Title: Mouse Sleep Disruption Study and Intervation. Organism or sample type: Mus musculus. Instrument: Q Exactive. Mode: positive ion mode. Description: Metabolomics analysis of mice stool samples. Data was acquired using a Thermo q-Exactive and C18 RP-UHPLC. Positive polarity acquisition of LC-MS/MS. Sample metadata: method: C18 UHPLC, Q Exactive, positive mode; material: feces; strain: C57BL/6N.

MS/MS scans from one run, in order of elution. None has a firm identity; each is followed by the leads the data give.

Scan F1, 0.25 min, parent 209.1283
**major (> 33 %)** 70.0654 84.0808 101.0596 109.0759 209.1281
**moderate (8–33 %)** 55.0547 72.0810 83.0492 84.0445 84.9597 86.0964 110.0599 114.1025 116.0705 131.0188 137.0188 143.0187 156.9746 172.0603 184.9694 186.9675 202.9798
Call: Ion formula probably C11H17N2O2+. (p = 0.59).
Fragment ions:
  55.0547: C4H7+ loss of C7H10N2O2
  70.0654: C4H8N+ loss of C7H9NO2
  72.0810: C4H10N+ loss of C7H7NO2
  83.0492: C5H7O+ loss of C6H10N2O
  84.0445: C4H6NO+ loss of C7H11NO
  84.0808: C5H10N+ loss of C6H7NO2
  86.0964: C5H12N+ loss of C6H5NO2
  101.0596: C5H9O2+ loss of C6H8N2
  109.0759: C6H9N2+ loss of C5H8O2
  110.0599: C6H8NO+ loss of C5H9NO
  116.0705: C5H10NO2+ loss of C6H7N
  209.1281: C11H17N2O2+ (precursor)

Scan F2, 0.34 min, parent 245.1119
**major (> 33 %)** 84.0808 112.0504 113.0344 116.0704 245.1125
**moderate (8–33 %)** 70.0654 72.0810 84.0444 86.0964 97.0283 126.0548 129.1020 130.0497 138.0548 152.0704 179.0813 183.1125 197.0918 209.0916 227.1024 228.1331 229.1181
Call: Likely formula C10H16N2O5 ([M+H]+, ion C10H17N2O5+). (p = 0.82).
Chance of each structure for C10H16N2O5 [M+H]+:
  0.11 Prolylglutamic acid, O=C(O)CCC(NC(=O)C1CCCN1)C(=O)O
  0.06 Glu-Pro, NC(CCC(=O)O)C(=O)N1CCCC1C(=O)O
  0.83 not listed
Fragment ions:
  70.0654: C4H8N+ loss of C6H9NO5
  72.0810: C4H10N+ loss of C6H7NO5
  84.0444: C4H6NO+ loss of C6H11NO4
  84.0808: C5H10N+ loss of C5H7NO5
  86.0964: C5H12N+ loss of C5H5NO5
  97.0283: C5H5O2+ loss of C5H12N2O3
  113.0344: C4H5N2O2+ loss of C6H12O3
  116.0704: C5H10NO2+ loss of C5H7NO3
  126.0548: C6H8NO2+ loss of C4H9NO3
  129.1020: C6H13N2O+ loss of C4H4O4
  130.0497: C5H8NO3+ loss of C5H9NO2
  138.0548: C7H8NO2+ loss of C3H9NO3
  152.0704: C8H10NO2+ loss of C2H7NO3
  179.0813: C9H11N2O2+ loss of CH6O3
  183.1125: C9H15N2O2+ loss of CH2O3
  197.0918: C9H13N2O3+ loss of CH4O2
  209.0916: C10H13N2O3+ loss of 2 H2O
  227.1024: C10H15N2O4+ loss of H2O
  245.1125: C10H17N2O5+ (precursor)

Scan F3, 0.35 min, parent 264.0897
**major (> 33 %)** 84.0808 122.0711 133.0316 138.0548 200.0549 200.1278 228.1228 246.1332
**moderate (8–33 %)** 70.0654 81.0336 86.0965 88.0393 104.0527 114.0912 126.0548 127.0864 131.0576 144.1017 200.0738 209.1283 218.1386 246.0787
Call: Losses from the precursor: H2O to 246.0787, CH2O2 + H2O to 200.0738. By mass alone: 88.0393 C3H6NO2+, 86.0965 C5H12N+, 84.0808 C5H10N+, 70.0654 C4H8N+. Possible markers: 86.0965 (leucine or isoleucine immonium), 84.0808 (lysine or pipecolate immonium), 70.0654 (proline immonium).

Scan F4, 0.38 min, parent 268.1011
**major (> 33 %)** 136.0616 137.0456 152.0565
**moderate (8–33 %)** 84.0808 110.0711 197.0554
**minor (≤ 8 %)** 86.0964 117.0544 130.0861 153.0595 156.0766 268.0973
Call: By mass alone: 86.0964 C5H12N+, 84.0808 C5H10N+.

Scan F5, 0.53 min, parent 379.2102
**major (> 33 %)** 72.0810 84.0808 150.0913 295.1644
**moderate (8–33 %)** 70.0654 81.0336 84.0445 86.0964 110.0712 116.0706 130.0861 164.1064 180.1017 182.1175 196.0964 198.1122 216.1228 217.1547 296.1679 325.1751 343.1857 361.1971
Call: Likely formula C16H30N2O8 ([M+H]+, ion C16H31N2O8+). (p = 0.72).
Fragment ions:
  70.0654: C4H8N+
  72.0810: C4H10N+
  81.0336: C5H5O+
  84.0445: C4H6NO+
  84.0808: C5H10N+
  86.0964: C5H12N+
  116.0706: C5H10NO2+
  150.0913: C9H12NO+
  164.1064: C10H14NO+
  180.1017: C10H14NO2+ loss of C6H17NO6
  182.1175: C10H16NO2+ loss of C6H15NO6
  196.0964: C10H14NO3+ loss of C6H17NO5
  198.1122: C10H16NO3+ loss of C6H15NO5
  216.1228: C10H18NO4+ loss of C6H13NO4
  217.1547: C10H21N2O3+ loss of C6H10O5
  295.1644: C15H23N2O4+ loss of CH8O4
  325.1751: C16H25N2O5+ loss of 3 H2O
  343.1857: C16H27N2O6+ loss of 2 H2O
  361.1971: C16H29N2O7+ loss of H2O

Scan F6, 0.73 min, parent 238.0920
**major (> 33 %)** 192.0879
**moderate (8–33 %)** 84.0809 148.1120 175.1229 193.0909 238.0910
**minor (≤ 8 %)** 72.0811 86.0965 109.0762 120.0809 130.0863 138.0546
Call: Tentatively Sepiapterin, CC(O)C(=O)C1=Nc2c([nH]c(N)nc2=O)NC1 or a related isomer (C9H11N5O3, [M+H]+). (p = 0.52).
Chance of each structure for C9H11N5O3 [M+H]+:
  0.48 Sepiapterin, CC(O)C(=O)C1=Nc2c([nH]c(N)nc2=O)NC1
  0.52 not listed
Fragment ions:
  84.0809: C5H10N+ loss of C4H2N4O3
  109.0762: C6H9N2+ loss of C3H3N3O3
  138.0546: C7H8NO2+ loss of C2H4N4O
  192.0879: C8H10N5O+ loss of CH2O2
  238.0910: C9H12N5O3+ (precursor)

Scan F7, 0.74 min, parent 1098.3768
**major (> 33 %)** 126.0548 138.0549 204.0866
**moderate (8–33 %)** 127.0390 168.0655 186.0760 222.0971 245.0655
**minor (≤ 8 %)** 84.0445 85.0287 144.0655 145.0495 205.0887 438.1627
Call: By mass alone: 85.0287 C4H5O2+, 84.0445 C4H6NO+.

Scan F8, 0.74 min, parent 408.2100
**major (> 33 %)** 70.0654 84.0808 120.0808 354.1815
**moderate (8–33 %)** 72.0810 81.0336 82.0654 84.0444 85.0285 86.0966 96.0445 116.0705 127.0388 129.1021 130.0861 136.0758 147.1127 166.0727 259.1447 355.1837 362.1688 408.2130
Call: Losses from the precursor: C2H6O to 362.1688. By mass alone: 120.0808 C8H10N+, 116.0705 C5H10NO2+, 86.0966 C5H12N+, 85.0285 C4H5O2+, 84.0808 C5H10N+, 84.0444 C4H6NO+, 82.0654 C5H8N+, 72.0810 C4H10N+, 70.0654 C4H8N+. Possible markers: 120.0808 (phenylalanine immonium), 86.0966 (leucine or isoleucine immonium), 84.0808 (lysine or pipecolate immonium).

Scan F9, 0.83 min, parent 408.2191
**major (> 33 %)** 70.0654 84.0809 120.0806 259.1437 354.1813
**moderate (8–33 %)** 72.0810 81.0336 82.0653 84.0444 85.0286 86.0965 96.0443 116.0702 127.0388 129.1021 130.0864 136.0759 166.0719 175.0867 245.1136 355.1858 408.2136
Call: By mass alone: 120.0806 C8H10N+, 116.0702 C5H10NO2+, 86.0965 C5H12N+, 85.0286 C4H5O2+, 84.0809 C5H10N+, 84.0444 C4H6NO+, 82.0653 C5H8N+, 72.0810 C4H10N+, 70.0654 C4H8N+. Possible markers: 120.0806 (phenylalanine immonium), 86.0965 (leucine or isoleucine immonium), 84.0809 (lysine or pipecolate immonium).

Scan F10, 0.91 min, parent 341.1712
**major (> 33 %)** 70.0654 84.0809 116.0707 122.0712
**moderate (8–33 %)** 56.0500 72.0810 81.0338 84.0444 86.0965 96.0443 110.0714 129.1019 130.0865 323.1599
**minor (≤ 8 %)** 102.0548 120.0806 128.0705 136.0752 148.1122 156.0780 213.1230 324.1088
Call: Losses from the precursor: H2O to 323.1599. Candidate ion formulas, none certain: C16H25N2O6+ (90% of fragment height). The first would be C16H24N2O6 as [M+H]+. Under C16H25N2O6+: assigned ions: 323.1599 C16H23N2O5+, 213.1230 C10H17N2O3+, 148.1122 C10H14N+, 136.0752 C8H10NO+, 129.1019 C6H13N2O+, 128.0705 C6H10NO2+, 120.0806 C8H10N+, 116.0707 C5H10NO2+, 102.0548 C4H8NO2+, 96.0443 C5H6NO+, 86.0965 C5H12N+, 84.0809 C5H10N+, 84.0444 C4H6NO+, 81.0338 C5H5O+, 72.0810 C4H10N+, 70.0654 C4H8N+, 56.0500 C3H6N+.

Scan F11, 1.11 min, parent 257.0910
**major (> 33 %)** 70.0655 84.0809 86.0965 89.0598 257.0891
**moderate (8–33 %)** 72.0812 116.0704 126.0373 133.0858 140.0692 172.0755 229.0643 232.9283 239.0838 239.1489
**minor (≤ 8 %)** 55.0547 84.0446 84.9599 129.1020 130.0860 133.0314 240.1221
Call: Candidate ion formulas, none certain: C14H13N2O3+ (64% of fragment height). The first would be C14H12N2O3 as [M+H]+. Under C14H13N2O3+: fragment formulas: 172.0755 C11H10NO+, 84.0446 C4H6NO+, 70.0655 C4H8N+, 55.0547 C4H7+.

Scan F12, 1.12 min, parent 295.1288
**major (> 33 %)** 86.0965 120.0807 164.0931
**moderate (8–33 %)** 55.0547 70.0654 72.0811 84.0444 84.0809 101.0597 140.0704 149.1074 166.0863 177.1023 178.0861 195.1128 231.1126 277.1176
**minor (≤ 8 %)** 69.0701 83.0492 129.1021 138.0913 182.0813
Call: Likely formula C14H18N2O5 ([M+H]+, ion C14H19N2O5+). (p = 0.81).
Fragment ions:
  55.0547: C4H7+
  69.0701: C5H9+
  70.0654: C4H8N+
  72.0811: C4H10N+
  83.0492: C5H7O+
  84.0444: C4H6NO+
  84.0809: C5H10N+
  86.0965: C5H12N+
  101.0597: C5H9O2+ loss of C9H10N2O3
  120.0807: C8H10N+ loss of C6H9NO5
  129.1021: C6H13N2O+ loss of C8H6O4
  138.0913: C8H12NO+ loss of C6H7NO4
  140.0704: C7H10NO2+ loss of C7H9NO3
  149.1074: C9H13N2+ loss of C5H6O5
  164.0931: C9H12N2O+•
  166.0863: C9H12NO2+ loss of C5H7NO3
  177.1023: C10H13N2O+ loss of C4H6O4
  178.0861: C10H12NO2+ loss of C4H7NO3
  182.0813: C9H12NO3+ loss of C5H7NO2
  195.1128: C10H15N2O2+ loss of C4H4O3
  231.1126: C13H15N2O2+ loss of CH2O2 + H2O
  277.1176: C14H17N2O4+ loss of H2O

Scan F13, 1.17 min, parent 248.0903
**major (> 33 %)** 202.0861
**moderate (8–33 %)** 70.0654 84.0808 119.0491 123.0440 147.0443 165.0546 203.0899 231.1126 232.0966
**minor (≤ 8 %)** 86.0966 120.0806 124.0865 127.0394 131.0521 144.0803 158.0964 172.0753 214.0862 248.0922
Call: Likely formula C13H13NO4 ([M+H]+, ion C13H14NO4+). (p = 0.83).
Chance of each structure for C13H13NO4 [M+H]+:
  0.40 2-(but-2-ynoylamino)-3-(4-hydroxyphenyl)propanoic acid, CC#CC(=O)NC(Cc1ccc(O)cc1)C(=O)O
  0.60 not listed
Fragment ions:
  70.0654: C4H8N+ loss of C9H6O4
  84.0808: C5H10N+ loss of C8H4O4
  119.0491: C8H7O+ loss of C5H7NO3
  120.0806: C8H10N+ loss of C5H4O4
  123.0440: C7H7O2+ loss of C6H7NO2
  127.0394: C6H7O3+ loss of C7H7NO
  144.0803: C10H10N+ loss of C3H4O4
  147.0443: C9H7O2+ loss of C4H7NO2
  158.0964: C11H12N+ loss of C2H2O4
  165.0546: C9H9O3+ loss of C4H5NO
  172.0753: C11H10NO+ loss of C2H4O3
  202.0861: C12H12NO2+ loss of CH2O2
  248.0922: C13H14NO4+ (precursor)

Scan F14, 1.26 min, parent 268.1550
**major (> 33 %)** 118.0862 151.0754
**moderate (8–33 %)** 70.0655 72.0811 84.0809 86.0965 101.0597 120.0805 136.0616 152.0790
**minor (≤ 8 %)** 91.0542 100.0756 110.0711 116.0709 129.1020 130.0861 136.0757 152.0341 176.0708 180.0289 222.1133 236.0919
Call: Likely formula C14H21NO4 ([M+H]+, ion C14H22NO4+). (p = 0.72).
Fragment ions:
  70.0655: C4H8N+ loss of C10H14O4
  72.0811: C4H10N+ loss of C10H12O4
  84.0809: C5H10N+ loss of C9H12O4
  86.0965: C5H12N+ loss of C9H10O4
  91.0542: C7H7+ loss of C7H15NO4
  100.0756: C5H10NO+ loss of C9H12O3
  101.0597: C5H9O2+ loss of C9H13NO2
  116.0709: C5H10NO2+ loss of C9H12O2
  118.0862: C5H12NO2+ loss of C9H10O2
  120.0805: C8H10N+ loss of C6H12O4
  136.0616: C4H10NO4+ loss of C10H12
  136.0757: C8H10NO+ loss of C6H12O3
  151.0754: C9H11O2+ loss of C5H11NO2
  152.0341: C7H6NO3+ loss of C7H16O
  222.1133: C12H16NO3+ loss of C2H6O

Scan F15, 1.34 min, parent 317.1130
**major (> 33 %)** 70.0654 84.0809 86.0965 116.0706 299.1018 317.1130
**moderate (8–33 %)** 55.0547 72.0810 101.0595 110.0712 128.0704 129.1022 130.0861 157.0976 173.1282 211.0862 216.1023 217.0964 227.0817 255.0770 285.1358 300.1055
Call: Ion formula probably C16H17N2O5+. The call may need more than this one scan. (p = 0.54).
Fragment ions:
  55.0547: C4H7+
  70.0654: C4H8N+
  72.0810: C4H10N+
  84.0809: C5H10N+
  101.0595: C5H9O2+
  116.0706: C5H10NO2+
  128.0704: C6H10NO2+ loss of C10H7NO3
  211.0862: C13H11N2O+ loss of C3H6O4
  216.1023: C13H14NO2+ loss of C3H3NO3
  217.0964: C12H13N2O2+ loss of C4H4O3
  227.0817: C13H11N2O2+ loss of C3H6O3
  255.0770: C14H11N2O3+ loss of C2H6O2
  299.1018: C16H15N2O4+ loss of H2O
  317.1130: C16H17N2O5+ (precursor)

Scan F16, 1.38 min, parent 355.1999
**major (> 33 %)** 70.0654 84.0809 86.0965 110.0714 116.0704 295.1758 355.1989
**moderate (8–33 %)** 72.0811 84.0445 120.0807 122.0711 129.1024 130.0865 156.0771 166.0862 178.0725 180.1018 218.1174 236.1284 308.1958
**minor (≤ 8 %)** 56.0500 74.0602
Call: By mass alone: 120.0807 C8H10N+, 116.0704 C5H10NO2+, 86.0965 C5H12N+, 84.0809 C5H10N+, 84.0445 C4H6NO+, 74.0602 C3H8NO+, 72.0811 C4H10N+, 70.0654 C4H8N+, 56.0500 C3H6N+. Possible markers: 120.0807 (phenylalanine immonium), 86.0965 (leucine or isoleucine immonium), 84.0809 (lysine or pipecolate immonium).

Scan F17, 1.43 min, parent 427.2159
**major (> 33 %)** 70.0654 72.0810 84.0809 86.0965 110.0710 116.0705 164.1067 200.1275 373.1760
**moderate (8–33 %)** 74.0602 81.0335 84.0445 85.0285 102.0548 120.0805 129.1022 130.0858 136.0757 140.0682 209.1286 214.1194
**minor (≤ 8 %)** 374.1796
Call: Ion formula probably C19H31N4O7+. Another ion of the same compound would help confirm this. (p = 0.52).
Fragment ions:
  70.0654: C4H8N+
  72.0810: C4H10N+
  74.0602: C3H8NO+
  81.0335: C5H5O+
  84.0445: C4H6NO+
  84.0809: C5H10N+
  85.0285: C4H5O2+
  86.0965: C5H12N+
  102.0548: C4H8NO2+
  110.0710: C5H8N3+
  116.0705: C5H10NO2+
  120.0805: C8H10N+
  129.1022: C6H13N2O+
  136.0757: C8H10NO+
  140.0682: C5H8N4O+•
  164.1067: C10H14NO+
  200.1275: C10H18NO3+
  209.1286: C11H17N2O2+
  214.1194: C9H16N3O3+

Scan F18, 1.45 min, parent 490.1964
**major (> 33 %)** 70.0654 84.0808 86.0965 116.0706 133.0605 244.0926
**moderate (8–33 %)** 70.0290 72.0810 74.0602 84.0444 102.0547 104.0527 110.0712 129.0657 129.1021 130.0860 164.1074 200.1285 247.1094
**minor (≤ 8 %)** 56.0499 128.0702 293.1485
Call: By mass alone: 116.0706 C5H10NO2+, 102.0547 C4H8NO2+, 86.0965 C5H12N+, 84.0808 C5H10N+, 84.0444 C4H6NO+, 74.0602 C3H8NO+, 72.0810 C4H10N+, 70.0654 C4H8N+, 70.0290 C3H4NO+, 56.0499 C3H6N+. Possible markers: 86.0965 (leucine or isoleucine immonium), 84.0808 (lysine or pipecolate immonium), 84.0444 (glutamate or glutamine fragment).

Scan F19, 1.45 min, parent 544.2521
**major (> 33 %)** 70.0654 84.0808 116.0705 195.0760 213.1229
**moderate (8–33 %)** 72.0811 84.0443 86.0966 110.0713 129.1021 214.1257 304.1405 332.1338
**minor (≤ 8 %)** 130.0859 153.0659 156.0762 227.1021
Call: Ion formula probably C25H34N7O7+. (p = 0.69).
Fragment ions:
  70.0654: C4H8N+
  72.0811: C4H10N+
  84.0443: C4H6NO+
  84.0808: C5H10N+
  86.0966: C5H12N+
  110.0713: C5H8N3+
  116.0705: C5H10NO2+
  129.1021: C6H13N2O+
  153.0659: C7H9N2O2+
  156.0762: C6H10N3O2+
  195.0760: C9H11N2O3+
  213.1229: C10H17N2O3+
  332.1338: C15H18N5O4+

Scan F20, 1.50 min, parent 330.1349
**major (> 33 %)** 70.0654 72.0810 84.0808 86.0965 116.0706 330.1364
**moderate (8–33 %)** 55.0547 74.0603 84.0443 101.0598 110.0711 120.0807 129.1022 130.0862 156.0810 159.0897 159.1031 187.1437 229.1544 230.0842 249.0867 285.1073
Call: By mass alone: 156.0810 C11H10N+, 120.0807 C8H10N+, 116.0706 C5H10NO2+, 86.0965 C5H12N+, 84.0808 C5H10N+, 84.0443 C4H6NO+, 74.0603 C3H8NO+, 72.0810 C4H10N+, 70.0654 C4H8N+, 55.0547 C4H7+. Possible markers: 120.0807 (phenylalanine immonium), 86.0965 (leucine or isoleucine immonium), 84.0808 (lysine or pipecolate immonium).

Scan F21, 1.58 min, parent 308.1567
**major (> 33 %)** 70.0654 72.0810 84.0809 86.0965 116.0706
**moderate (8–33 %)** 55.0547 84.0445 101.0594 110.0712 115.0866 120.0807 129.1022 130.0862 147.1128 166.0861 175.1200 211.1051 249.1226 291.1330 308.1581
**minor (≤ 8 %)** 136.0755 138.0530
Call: Likely formula C13H23N3O4 ([M+Na]+, ion C13H23N3NaO4+). This scan alone may not settle the call. (p = 0.77).
Fragment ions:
  55.0547: C4H7+
  70.0654: C4H8N+
  72.0810: C4H10N+
  84.0445: C4H6NO+
  84.0809: C5H10N+
  86.0965: C5H12N+
  101.0594: C5H9O2+
  110.0712: C5H8N3+ loss of C8H15NaO4
  115.0866: C5H11N2O+ loss of C8H12NNaO3
  116.0706: C5H10NO2+ loss of C8H13N2NaO2
  120.0807: C8H10N+ loss of C5H13N2NaO4
  129.1022: C6H13N2O+ loss of C7H10NNaO3
  136.0755: C8H10NO+ loss of C5H13N2NaO3
  138.0530: C5H9NNaO2+ loss of C8H14N2O2
  147.1128: C6H15N2O2+ loss of C7H8NNaO2
  166.0861: C9H12NO2+ loss of C4H11N2NaO2
  175.1200: C9H16N2Na+ loss of C4H7NO4
  211.1051: C8H16N2NaO3+ loss of C5H7NO
  291.1330: C13H20N2NaO4+ loss of NH3
  308.1581: C13H23N3NaO4+ (precursor)

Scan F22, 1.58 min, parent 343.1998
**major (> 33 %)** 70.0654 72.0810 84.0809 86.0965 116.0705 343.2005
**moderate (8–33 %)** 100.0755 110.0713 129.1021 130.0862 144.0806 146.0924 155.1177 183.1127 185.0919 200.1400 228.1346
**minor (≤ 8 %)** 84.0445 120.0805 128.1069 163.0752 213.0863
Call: By mass alone: 144.0806 C10H10N+, 120.0805 C8H10N+, 116.0705 C5H10NO2+, 86.0965 C5H12N+, 84.0809 C5H10N+, 84.0445 C4H6NO+, 72.0810 C4H10N+, 70.0654 C4H8N+. Possible markers: 86.0965 (leucine or isoleucine immonium), 84.0809 (lysine or pipecolate immonium), 70.0654 (proline immonium). Candidate ion formulas, none certain: C20H27N2O3+ (97% of fragment height).
